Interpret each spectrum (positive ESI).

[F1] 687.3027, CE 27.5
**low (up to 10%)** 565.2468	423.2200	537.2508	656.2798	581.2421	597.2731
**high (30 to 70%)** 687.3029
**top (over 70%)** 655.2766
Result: Ion formula probably C37H43N4O9+. This spectrum alone may not be enough to confirm it. Estimated probability 0.52.
Assigned peaks: 687.3029 C37H43N4O9+ precursor; 655.2766 C36H39N4O8+ loss of CH4O

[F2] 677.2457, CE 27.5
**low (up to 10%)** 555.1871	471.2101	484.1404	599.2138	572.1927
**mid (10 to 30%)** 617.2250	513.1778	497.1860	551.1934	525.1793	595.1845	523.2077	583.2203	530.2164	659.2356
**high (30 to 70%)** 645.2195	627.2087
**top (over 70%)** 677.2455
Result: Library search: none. Ranked ion formulas (unconfirmed): C34H37N4O11+ (100% of fragment height); C28H46NaO15S+ (96% of fragment height). Precursor loses H2O to 659.2356, CH4O to 645.2195, C2H4O2 to 617.2250.

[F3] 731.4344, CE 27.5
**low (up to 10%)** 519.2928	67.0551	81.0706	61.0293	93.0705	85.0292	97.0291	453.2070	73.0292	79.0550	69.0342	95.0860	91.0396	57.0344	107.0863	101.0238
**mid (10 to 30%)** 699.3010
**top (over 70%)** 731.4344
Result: C39H64NaO11+; most likely C39H64O11 as [M+Na]+. No structure assigned. Estimated probability 0.79.
Assigned peaks: 731.4344 C39H64NaO11+ precursor; 519.2928 C27H44NaO8+; 107.0863 C8H11+; 101.0238 C4H5O3+; 97.0291 C5H5O2+; 95.0860 C7H11+; 93.0705 C7H9+; 91.0396 C3H7O3+; 85.0292 C4H5O2+; 81.0706 C6H9+; 79.0550 C6H7+; 73.0292 C3H5O2+; 69.0342 C4H5O+; 67.0551 C5H7+; 61.0293 C2H5O2+; 57.0344 C3H5O+

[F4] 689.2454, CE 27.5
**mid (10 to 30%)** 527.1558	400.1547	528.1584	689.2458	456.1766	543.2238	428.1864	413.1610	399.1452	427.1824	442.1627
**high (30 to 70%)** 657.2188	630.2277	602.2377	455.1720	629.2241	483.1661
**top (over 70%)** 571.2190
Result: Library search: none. No formula scored well. Precursor loses CH4O to 657.2188, C2H4O2 to 629.2241.

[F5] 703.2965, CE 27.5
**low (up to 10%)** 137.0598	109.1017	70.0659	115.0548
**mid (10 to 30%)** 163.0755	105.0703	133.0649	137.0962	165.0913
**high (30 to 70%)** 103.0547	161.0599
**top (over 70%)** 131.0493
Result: Ion formula probably C36H47O14+. Estimated probability 0.79.
Assigned peaks: 165.0913 C10H13O2+; 163.0755 C10H11O2+; 161.0599 C10H9O2+; 137.0962 C9H13O+; 137.0598 C8H9O2+; 133.0649 C9H9O+; 131.0493 C9H7O+; 115.0548 C9H7+; 109.1017 C8H13+; 105.0703 C8H9+; 103.0547 C8H7+

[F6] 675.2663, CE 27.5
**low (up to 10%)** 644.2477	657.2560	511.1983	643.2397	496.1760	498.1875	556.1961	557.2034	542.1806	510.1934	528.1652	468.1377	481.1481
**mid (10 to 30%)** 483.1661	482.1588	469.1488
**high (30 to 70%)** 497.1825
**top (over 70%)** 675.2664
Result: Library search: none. Ranked ion formulas (unconfirmed): C35H39N4O10+ (97% of fragment height). Precursor loses H2O to 657.2560, CH4O to 643.2397.

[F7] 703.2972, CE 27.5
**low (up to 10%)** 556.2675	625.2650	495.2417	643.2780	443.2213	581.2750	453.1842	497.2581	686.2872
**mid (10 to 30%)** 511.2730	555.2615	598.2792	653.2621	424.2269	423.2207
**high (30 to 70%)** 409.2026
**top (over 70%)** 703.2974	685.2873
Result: Tentatively CCC1(O)c2cc3[nH]c(c(C(=O)C(=O)OC)c4nc(cc5[nH]c(cc(n2)C1(C)O)c(C(C)=O)c5C)C(C)C4CCC(=O)OC)c(C(=O)OC)c3C or a related isomer (C37H42N4O10, [M+H]+). Estimated probability 0.50.
Ranked candidates for C37H42N4O10 [M+H]+: CCC1(O)c2cc3[nH]c(c(C(=O)C(=O)OC)c4nc(cc5[nH]c(cc(n2)C1(C)O)c(C(C)=O)c5C)C(C)C4CCC(=O)OC)c(C(=O)OC)c3C (0.15); CCC1c2cc3[nH]c(c(C(=O)C(=O)OC)c4nc(cc5[nH]c(cc(n2)C1C)c(C(C)=O)c5C)C(C)(O)C4(O)CCC(=O)OC)c(C(=O)OC)c3C (0.10); other (0.75)
Assigned peaks: 703.2974 C37H43N4O10+ precursor; 685.2873 C37H41N4O9+ loss of H2O; 653.2621 C36H37N4O8+ loss of CH6O2; 643.2780 C35H39N4O8+ loss of C2H4O2; 625.2650 C35H37N4O7+ loss of C2H6O3; 581.2750 C33H41O9+; 497.2581 C35H33N2O+; 424.2269 C29H30NO2+

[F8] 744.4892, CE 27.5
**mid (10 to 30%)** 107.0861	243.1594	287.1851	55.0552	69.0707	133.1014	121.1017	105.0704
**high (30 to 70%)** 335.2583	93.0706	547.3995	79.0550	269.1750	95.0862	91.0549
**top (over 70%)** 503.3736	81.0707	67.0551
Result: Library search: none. No formula scored well. Fragments with one fitting formula: 133.1014 C10H13+, 121.1017 C9H13+, 107.0861 C8H11+, 105.0704 C8H9+, 95.0862 C7H11+, 93.0706 C7H9+, 91.0549 C7H7+. Commonly read as 91.0549 (benzyl or tropylium), though other structures fit.

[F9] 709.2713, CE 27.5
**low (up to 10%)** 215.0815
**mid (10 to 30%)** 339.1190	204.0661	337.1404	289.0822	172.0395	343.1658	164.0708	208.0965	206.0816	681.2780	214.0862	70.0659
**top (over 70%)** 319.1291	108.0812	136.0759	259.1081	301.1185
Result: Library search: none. Ranked ion formulas (unconfirmed): C35H41N4O12+ (94% of fragment height). Precursor loses CO to 681.2780. Fragments with one fitting formula: 136.0759 C8H10NO+, 108.0812 C7H10N+. Commonly read as 136.0759 (tyrosine immonium), though other structures fit.

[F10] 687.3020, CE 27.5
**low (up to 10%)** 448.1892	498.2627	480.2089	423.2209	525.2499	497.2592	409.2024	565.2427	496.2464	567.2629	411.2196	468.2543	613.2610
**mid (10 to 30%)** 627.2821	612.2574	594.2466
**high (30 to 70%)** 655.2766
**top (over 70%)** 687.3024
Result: Ion formula probably C37H43N4O9+. Estimated probability 0.56.
Assigned peaks: 687.3024 C37H43N4O9+ precursor; 655.2766 C36H39N4O8+ loss of CH4O; 627.2821 C35H39N4O7+ loss of C2H4O2; 612.2574 C34H36N4O7+•; 594.2466 C31H36N3O9+ loss of C6H7N; 497.2592 C35H33N2O+; 480.2089 C35H28O2+•; 468.2543 C31H34NO3+; 411.2196 C26H27N4O+

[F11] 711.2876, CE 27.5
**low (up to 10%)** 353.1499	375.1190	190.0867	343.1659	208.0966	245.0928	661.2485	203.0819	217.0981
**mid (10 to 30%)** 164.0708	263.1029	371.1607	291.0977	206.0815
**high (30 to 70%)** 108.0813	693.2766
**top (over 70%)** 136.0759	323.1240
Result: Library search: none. Ranked ion formulas (unconfirmed): C35H43N4O12+ (97% of fragment height). Precursor loses H2O to 693.2766. Fragments with one fitting formula: 136.0759 C8H10NO+, 108.0813 C7H10N+. Commonly read as 136.0759 (tyrosine immonium), though other structures fit.

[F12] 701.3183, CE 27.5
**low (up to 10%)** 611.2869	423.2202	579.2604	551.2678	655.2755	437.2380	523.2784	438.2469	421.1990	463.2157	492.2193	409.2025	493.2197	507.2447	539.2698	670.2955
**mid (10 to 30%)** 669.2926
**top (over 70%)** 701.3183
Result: Ion formula probably C38H45N4O9+. Estimated probability 0.63.
Assigned peaks: 701.3183 C38H45N4O9+ precursor; 669.2926 C37H41N4O8+ loss of CH4O; 655.2755 C36H39N4O8+ loss of C2H6O; 611.2869 C35H39N4O6+ loss of C3H6O3; 539.2698 C37H35N2O2+; 493.2197 C24H33N2O9+; 492.2193 C32H30NO4+; 423.2202 C29H29NO2+•; 421.1990 C21H29N2O7+

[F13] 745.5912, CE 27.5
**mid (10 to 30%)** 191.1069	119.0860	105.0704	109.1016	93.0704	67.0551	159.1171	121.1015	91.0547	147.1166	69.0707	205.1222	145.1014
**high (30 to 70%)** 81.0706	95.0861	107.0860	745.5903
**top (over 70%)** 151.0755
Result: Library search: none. No formula scored well. Fragments with one fitting formula: 159.1171 C12H15+, 147.1166 C11H15+, 145.1014 C11H13+, 121.1015 C9H13+, 119.0860 C9H11+, 109.1016 C8H13+, 107.0860 C8H11+, 105.0704 C8H9+, 95.0861 C7H11+, 93.0704 C7H9+, 91.0547 C7H7+. Commonly read as 91.0547 (benzyl or tropylium), though other structures fit.

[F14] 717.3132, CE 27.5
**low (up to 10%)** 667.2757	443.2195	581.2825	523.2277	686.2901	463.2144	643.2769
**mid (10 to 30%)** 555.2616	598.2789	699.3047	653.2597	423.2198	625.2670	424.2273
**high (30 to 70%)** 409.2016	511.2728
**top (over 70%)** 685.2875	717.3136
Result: Ion formula probably C38H45N4O10+. Estimated probability 0.67.
Ranked candidates for C38H44N4O10 [M+H]+: COC(=O)CCc1c(CC(=O)OC)c2cc3nc(cc4nc(cc5[nH]c(cc1[nH]2)c(CCC(=O)OC)c5CC(=O)OC)C(C)(O)C4(C)O)C(C)=C3C (0.11); COC(=O)CCc1c(CC(=O)OC)c2cc3nc(cc4[nH]c(cc5nc(cc1[nH]2)C(O)(CCC(=O)OC)C5(O)CC(=O)OC)c(C)c4C)C(C)=C3C (0.07); other (0.82)
Assigned peaks: 717.3136 C38H45N4O10+ precursor; 699.3047 C38H43N4O9+ loss of H2O; 685.2875 C37H41N4O9+ loss of CH4O; 667.2757 C37H39N4O8+ loss of CH6O2; 653.2597 C36H37N4O8+ loss of C2H8O2; 643.2769 C35H39N4O8+ loss of C3H6O2; 625.2670 C35H37N4O7+ loss of C3H8O3; 555.2616 C32H35N4O5+; 463.2144 C29H27N4O2+; 443.2195 C24H31N2O6+; 424.2273 C29H30NO2+; 409.2016 C25H29O5+

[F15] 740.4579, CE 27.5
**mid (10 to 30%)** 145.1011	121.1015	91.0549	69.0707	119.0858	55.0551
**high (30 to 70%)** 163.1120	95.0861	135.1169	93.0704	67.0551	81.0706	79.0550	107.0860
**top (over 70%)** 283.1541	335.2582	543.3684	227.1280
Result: Ion formula probably C39H66NO12+. Estimated probability 0.64.
Assigned peaks: 543.3684 C33H51O6+; 335.2582 C21H35O3+; 283.1541 C15H23O5+; 227.1280 C12H19O4+; 163.1120 C11H15O+; 145.1011 C11H13+; 135.1169 C10H15+; 121.1015 C9H13+; 119.0858 C9H11+; 107.0860 C8H11+; 95.0861 C7H11+; 93.0704 C7H9+; 91.0549 C7H7+; 81.0706 C6H9+; 79.0550 C6H7+; 69.0707 C5H9+; 67.0551 C5H7+; 55.0551 C4H7+

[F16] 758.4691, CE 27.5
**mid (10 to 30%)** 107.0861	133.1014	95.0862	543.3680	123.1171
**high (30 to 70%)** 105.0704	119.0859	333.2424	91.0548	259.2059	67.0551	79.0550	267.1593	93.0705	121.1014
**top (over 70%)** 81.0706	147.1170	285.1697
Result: C39H68NO13+; most likely C39H64O13 as [M+NH4]+. No structure assigned. Estimated probability 0.78.
Assigned peaks: 333.2424 C21H33O3+; 285.1697 C15H25O5+; 267.1593 C15H23O4+; 259.2059 C18H27O+; 147.1170 C11H15+; 133.1014 C10H13+; 123.1171 C9H15+; 121.1014 C9H13+; 119.0859 C9H11+; 107.0861 C8H11+; 105.0704 C8H9+; 95.0862 C7H11+; 93.0705 C7H9+; 91.0548 C7H7+; 81.0706 C6H9+; 79.0550 C6H7+; 67.0551 C5H7+

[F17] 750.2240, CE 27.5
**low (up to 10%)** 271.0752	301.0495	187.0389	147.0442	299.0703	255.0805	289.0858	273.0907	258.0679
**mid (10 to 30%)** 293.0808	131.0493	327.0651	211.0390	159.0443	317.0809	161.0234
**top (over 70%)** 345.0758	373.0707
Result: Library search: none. Ranked ion formulas (unconfirmed): C34H40NO18+ (100% of fragment height). Top candidate: [M+NH4]+ of C34H36O18. Assuming C34H40NO18+: peaks explained: 373.0707 C22H13O6+, 345.0758 C21H13O5+, 327.0651 C21H11O4+, 317.0809 C20H13O4+, 299.0703 C20H11O3+, 293.0808 C18H13O4+, 289.0858 C19H13O3+, 273.0907 C19H13O2+, 271.0752 C19H11O2+, 255.0805 C19H11O+, 211.0390 C13H7O3+, 187.0389 C11H7O3+, 161.0234 C9H5O3+, 159.0443 C10H7O2+, 147.0442 C9H7O2+, 131.0493 C9H7O+.

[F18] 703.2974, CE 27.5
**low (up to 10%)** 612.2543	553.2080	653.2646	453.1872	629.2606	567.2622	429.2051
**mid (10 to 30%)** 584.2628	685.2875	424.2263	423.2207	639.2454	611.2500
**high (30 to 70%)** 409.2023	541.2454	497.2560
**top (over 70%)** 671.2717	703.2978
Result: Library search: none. Ranked ion formulas (unconfirmed): C37H43N4O10+ (90% of fragment height). Precursor loses H2O to 685.2875, CH4O to 671.2717, C6H10O5 to 541.2454.

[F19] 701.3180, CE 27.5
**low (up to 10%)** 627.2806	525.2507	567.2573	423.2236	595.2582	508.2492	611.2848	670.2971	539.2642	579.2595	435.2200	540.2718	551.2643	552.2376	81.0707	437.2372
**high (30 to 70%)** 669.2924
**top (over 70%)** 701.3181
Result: C38H45N4O9+; most likely C38H44N4O9 as [M+H]+. No structure assigned. Likely class: Tetrapyrroles and derivatives. Estimated probability 0.82.
Ranked candidates for C38H44N4O9 [M+H]+: COC(=O)CCc1c(C)c2cc3nc(cc4nc(cc5[nH]c(cc1[nH]2)c(CCC(=O)OC)c5C)C(C)(CC(=O)OC)C4=O)C(C)(CC(=O)OC)C3 (0.30); COC(=O)CCc1c(CC(=O)OC)c2cc3nc(cc4nc(cc5[nH]c(cc1[nH]2)c(CCC(=O)OC)c5CC(=O)OC)C(O)C4(C)C)C(C)=C3C (0.14); COC(=O)CCC1=C(CC(=O)OC)c2cc3[nH]c(cc4nc(cc5[nH]c(cc1n2)c(CCC(=O)OC)c5CC(=O)OC)C(C)(C)C4O)c(C)c3C (0.14); COC(=O)CCc1c(CC(=O)OC)c2cc3nc(cc4nc(cc5[nH]c(cc1[nH]2)c(CCC(=O)OC)c5CC(=O)OC)C(C)(C)C4O)C(C)=C3C (0.10); COC(=O)CCC1=C(CC(=O)OC)c2cc3[nH]c(cc4nc(cc5[nH]c(cc1n2)c(CCC(=O)OC)c5CC(=O)OC)C(O)C4(C)C)c(C)c3C (0.09); other (0.23)
Assigned peaks: 701.3181 C38H45N4O9+ precursor; 669.2924 C37H41N4O8+ loss of CH4O; 627.2806 C35H39N4O7+ loss of C3H6O2; 611.2848 C32H41N3O9+•; 567.2573 C30H37N3O8+•; 551.2643 C32H39O8+; 540.2718 C29H38N3O7+; 539.2642 C31H39O8+; 508.2492 C33H34NO4+; 423.2236 C20H31N4O6+; 81.0707 C6H9+

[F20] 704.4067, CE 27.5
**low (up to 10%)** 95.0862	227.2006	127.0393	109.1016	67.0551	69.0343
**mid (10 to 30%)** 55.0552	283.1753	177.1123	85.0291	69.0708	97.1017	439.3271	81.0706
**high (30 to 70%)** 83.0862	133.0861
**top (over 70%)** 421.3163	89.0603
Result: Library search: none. No formula scored well. Fragments with one fitting formula: 133.0861 C6H13O3+, 127.0393 C6H7O3+, 109.1016 C8H13+, 97.1017 C7H13+, 95.0862 C7H11+, 89.0603 C4H9O2+. Commonly read as 133.0861 (polyethylene glycol unit), 89.0603 (polyethylene glycol unit), though other structures fit.

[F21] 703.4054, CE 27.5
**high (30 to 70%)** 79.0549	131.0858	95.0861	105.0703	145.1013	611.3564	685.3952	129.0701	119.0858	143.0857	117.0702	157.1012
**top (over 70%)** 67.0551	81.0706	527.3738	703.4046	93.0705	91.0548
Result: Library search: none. No formula scored well. Precursor loses H2O to 685.3952, C6H8O6 to 527.3738. Fragments with one fitting formula: 157.1012 C12H13+, 145.1013 C11H13+, 143.0857 C11H11+, 131.0858 C10H11+, 129.0701 C10H9+, 119.0858 C9H11+, 117.0702 C9H9+, 105.0703 C8H9+, 95.0861 C7H11+, 93.0705 C7H9+, 91.0548 C7H7+. Commonly read as 91.0548 (benzyl or tropylium), though other structures fit.

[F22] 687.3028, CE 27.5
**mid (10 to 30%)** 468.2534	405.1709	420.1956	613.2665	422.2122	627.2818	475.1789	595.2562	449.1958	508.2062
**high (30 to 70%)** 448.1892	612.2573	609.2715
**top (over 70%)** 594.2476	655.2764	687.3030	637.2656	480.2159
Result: C37H43N4O9+; most likely C37H42N4O9 as [M+H]+. No structure assigned. Likely class: Tetrapyrroles and derivatives. Estimated probability 0.75.
Assigned peaks: 687.3030 C37H43N4O9+ precursor; 655.2764 C36H39N4O8+ loss of CH4O; 637.2656 C36H37N4O7+ loss of CH6O2; 627.2818 C35H39N4O7+ loss of C2H4O2; 613.2665 C34H37N4O7+ loss of C3H6O2; 612.2573 C34H36N4O7+•; 609.2715 C35H37N4O6+ loss of C2H6O3; 595.2562 C34H35N4O6+ loss of C3H8O3; 475.1789 C31H25NO4+•; 468.2534 C31H34NO3+; 449.1958 C27H29O6+; 422.2122 C29H28NO2+; 420.1956 C29H26NO2+

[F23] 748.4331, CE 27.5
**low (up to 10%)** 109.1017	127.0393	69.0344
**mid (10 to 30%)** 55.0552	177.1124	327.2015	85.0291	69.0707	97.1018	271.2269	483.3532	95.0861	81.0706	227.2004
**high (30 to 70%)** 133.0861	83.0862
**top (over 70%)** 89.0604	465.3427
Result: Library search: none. Ranked ion formulas (unconfirmed): C33H66NO17+ (73% of fragment height). Fragments with one fitting formula: 133.0861 C6H13O3+, 127.0393 C6H7O3+, 109.1017 C8H13+, 97.1018 C7H13+, 95.0861 C7H11+, 89.0604 C4H9O2+, 85.0291 C4H5O2+. Commonly read as 133.0861 (polyethylene glycol unit), 89.0604 (polyethylene glycol unit), though other structures fit.

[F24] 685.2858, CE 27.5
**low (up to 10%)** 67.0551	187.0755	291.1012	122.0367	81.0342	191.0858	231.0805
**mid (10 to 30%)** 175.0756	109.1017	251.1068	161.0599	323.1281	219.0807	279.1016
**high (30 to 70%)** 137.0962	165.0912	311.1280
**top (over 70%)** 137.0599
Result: Ion formula probably C36H45O13+. Estimated probability 0.86.
Assigned peaks: 323.1281 C20H19O4+; 311.1280 C19H19O4+; 291.1012 C19H15O3+; 279.1016 C18H15O3+; 251.1068 C17H15O2+; 231.0805 C17H11O+; 219.0807 C16H11O+; 191.0858 C15H11+; 187.0755 C12H11O2+; 175.0756 C11H11O2+; 165.0912 C10H13O2+; 161.0599 C10H9O2+; 137.0962 C9H13O+; 137.0599 C8H9O2+; 109.1017 C8H13+; 81.0342 C5H5O+; 67.0551 C5H7+

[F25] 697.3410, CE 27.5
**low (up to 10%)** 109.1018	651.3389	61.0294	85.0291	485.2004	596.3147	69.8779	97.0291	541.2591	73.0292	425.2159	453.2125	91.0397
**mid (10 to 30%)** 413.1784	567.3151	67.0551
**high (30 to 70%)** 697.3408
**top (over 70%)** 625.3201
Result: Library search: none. No formula scored well. Fragments with one fitting formula: 109.1018 C8H13+, 97.0291 C5H5O2+, 85.0291 C4H5O2+.

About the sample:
Source given for the study: Ficus carica
Mass spectrometer: Q Exactive
Data set: Reference metabolome of Ficus carica, several tissues, redundant spectra removed
